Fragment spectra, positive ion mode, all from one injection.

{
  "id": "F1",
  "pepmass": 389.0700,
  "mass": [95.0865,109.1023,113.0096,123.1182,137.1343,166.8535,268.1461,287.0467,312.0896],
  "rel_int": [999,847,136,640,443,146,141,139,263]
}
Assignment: Tentative formulas, best first: C14H17N2O9S+ (86% of fragment height); C13H18N4O6PS+ (86% of fragment height). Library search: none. Observed at 4189 s.

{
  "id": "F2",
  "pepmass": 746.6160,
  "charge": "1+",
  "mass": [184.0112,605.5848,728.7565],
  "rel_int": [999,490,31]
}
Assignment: Tentative formulas, best first: C42H85NO7P+ (79% of fragment height). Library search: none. Observed at 4190 s.

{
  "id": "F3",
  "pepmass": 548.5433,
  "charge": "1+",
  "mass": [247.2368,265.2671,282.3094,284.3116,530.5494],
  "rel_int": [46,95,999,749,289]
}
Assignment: The ion is C36H70NO2+. A better scan would help confirm this. Much of the strong signal is not assigned to this ion. Observed at 4196 s.

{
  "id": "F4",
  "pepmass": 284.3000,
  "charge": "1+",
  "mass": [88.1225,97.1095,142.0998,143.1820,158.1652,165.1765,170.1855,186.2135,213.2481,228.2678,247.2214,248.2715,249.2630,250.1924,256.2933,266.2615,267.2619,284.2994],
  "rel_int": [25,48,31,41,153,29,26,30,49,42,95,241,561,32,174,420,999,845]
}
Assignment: Losses from the precursor: H2O + NH3 to 249.2630. Formula: undetermined. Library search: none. Observed at 4201 s.

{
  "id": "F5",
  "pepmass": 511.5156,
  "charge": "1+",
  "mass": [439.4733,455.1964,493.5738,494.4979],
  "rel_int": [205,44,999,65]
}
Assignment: Ion formula probably C33H67O3+. A better scan would help confirm this. Much of the strong signal is not assigned to this ion. Observed at 4214 s.

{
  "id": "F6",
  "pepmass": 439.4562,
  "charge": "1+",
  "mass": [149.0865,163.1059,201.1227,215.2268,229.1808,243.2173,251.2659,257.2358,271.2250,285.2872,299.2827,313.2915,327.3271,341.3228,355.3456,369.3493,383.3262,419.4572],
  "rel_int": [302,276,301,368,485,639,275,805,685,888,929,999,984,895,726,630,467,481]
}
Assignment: The ion is C29H59O2+. A better scan would help confirm this. Much of the strong signal is not assigned to this ion. Observed at 4217 s.

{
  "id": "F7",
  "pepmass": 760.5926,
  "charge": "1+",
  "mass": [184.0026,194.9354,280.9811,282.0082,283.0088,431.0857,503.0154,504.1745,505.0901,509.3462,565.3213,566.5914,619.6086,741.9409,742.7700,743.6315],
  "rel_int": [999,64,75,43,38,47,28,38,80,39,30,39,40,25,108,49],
  "annotation": ["C3H7NO6P+","C3O8P+","","","","","","","","","","","C41H79O3+ (loss of CH4NO5P)","","",""]
}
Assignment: Tentatively the lipid PC 34:1 (C42H83NO8P, [M]+). A better scan would help confirm this. Confidence 0.69. Observed at 4232 s.

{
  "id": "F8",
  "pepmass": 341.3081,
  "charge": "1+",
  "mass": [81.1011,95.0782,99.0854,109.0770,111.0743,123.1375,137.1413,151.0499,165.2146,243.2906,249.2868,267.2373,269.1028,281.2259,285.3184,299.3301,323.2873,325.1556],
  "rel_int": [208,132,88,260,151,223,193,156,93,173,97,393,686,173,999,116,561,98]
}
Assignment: Ion formula probably C21H41O3+. A better scan would help confirm this. Observed at 4237 s.

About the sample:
Species: Mus musculus
Acquired on: LTQ Orbitrap Velos
Preparation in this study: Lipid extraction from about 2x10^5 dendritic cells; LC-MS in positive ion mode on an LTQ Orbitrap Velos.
Sample metadata: time: 12 h; material: dendritic cells; method: lipidomics, positive mode, LTQ Orbitrap Velos; treatment: West Nile virus wild type (WNV-NY)
Dataset: Mouse dendritic cell lipidome response to wild-type West Nile virus (WNV-NY)
Tags: omics, proteomics, West Nile virus
